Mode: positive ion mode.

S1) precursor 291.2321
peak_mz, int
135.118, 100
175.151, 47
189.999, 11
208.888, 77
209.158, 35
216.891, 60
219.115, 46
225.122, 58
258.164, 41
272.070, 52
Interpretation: Tentative composition C19H31O2+. Elutes at 342 s.

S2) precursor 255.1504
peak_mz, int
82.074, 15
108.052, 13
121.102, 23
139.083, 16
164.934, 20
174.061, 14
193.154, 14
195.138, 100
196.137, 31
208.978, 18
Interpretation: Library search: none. Tentative formulas, best first: C14H24O2P+ 0.26. Fragments with one fitting formula: 121.102 C9H13+. Elutes at 270 s.

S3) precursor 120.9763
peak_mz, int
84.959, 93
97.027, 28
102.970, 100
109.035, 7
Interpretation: Likely inorganic or metal-containing ion. Confidence 0.80. Elutes at 239 s.

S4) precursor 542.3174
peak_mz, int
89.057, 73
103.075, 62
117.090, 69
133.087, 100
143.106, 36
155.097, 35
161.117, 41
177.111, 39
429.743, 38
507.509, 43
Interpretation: Tentative composition C24H48NO12+. Elutes at 321 s.

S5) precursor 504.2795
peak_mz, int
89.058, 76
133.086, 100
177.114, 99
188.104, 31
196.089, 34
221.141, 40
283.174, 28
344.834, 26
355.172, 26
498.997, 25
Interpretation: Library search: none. Tentative formulas, best first: C24H42NO10+ 0.14. Fragments with one fitting formula: 89.058 C4H9O2+. Possible markers: 89.058 (polyethylene glycol unit). Elutes at 228 s.

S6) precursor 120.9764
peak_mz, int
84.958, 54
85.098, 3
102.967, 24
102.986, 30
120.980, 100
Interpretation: Likely inorganic or metal-containing ion. This scan alone may not settle the call. Confidence 0.78. Elutes at 288 s.

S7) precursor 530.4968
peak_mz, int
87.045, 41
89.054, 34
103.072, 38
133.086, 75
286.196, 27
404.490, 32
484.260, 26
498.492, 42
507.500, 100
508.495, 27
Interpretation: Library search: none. No confident formula. Fragments with one fitting formula: 87.045 C4H7O2+. Elutes at 321 s.

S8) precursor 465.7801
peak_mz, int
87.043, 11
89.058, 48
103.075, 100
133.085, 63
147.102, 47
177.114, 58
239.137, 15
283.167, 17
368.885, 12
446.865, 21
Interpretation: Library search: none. No confident formula. Fragments with one fitting formula: 89.058 C4H9O2+, 87.043 C4H7O2+. Possible markers: 89.058 (polyethylene glycol unit). Elutes at 215 s.

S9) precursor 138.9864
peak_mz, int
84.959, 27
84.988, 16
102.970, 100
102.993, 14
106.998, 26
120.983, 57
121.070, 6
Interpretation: Likely inorganic or metal-containing ion. This scan alone may not settle the call. Confidence 0.74. Elutes at 245 s.

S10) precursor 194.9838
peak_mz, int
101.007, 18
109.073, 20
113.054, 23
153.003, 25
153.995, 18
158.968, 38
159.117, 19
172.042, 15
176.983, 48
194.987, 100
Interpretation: Likely inorganic or metal-containing ion. This scan alone may not settle the call. Confidence 0.78. Elutes at 285 s.

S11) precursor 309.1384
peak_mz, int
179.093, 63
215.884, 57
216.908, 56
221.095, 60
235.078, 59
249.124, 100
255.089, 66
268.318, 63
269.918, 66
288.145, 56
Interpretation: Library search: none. No confident formula. Elutes at 288 s.

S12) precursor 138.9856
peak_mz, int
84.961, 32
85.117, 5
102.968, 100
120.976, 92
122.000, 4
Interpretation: Likely inorganic or metal-containing ion. This scan alone may not settle the call. Confidence 0.58. Elutes at 352 s.

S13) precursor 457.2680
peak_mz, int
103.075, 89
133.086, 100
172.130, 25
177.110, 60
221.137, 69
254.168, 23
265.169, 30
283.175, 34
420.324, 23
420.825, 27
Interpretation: Tentative composition C20H41O11+. This scan alone may not settle the call. Much of the strong signal is not assigned to this ion. Elutes at 215 s.

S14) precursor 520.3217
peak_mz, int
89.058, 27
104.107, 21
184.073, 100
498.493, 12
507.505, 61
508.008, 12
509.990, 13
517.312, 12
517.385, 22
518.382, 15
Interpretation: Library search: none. No confident formula. Fragments with one fitting formula: 104.107 C5H14NO+, 89.058 C4H9O2+. Possible markers: 104.107 (choline), 89.058 (polyethylene glycol unit). Elutes at 341 s.

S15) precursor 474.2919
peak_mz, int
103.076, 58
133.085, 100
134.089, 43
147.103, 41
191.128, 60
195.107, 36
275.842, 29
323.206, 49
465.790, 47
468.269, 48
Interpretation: Tentative composition C20H44NO11+. This ion alone may not settle the call. Elutes at 215 s.

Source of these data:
Organism: Homo sapiens
Mass spectrometer: maXis
Preparation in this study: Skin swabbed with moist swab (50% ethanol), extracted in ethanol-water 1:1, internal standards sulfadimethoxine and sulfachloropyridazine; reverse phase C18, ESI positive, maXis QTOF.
Run details: material: facial skin swab; clinical group: healthy; extract: ethanol-water 1:1; method: C18 reverse phase, ESI positive, maXis
Dataset: Shiseido skin samples
MassIVE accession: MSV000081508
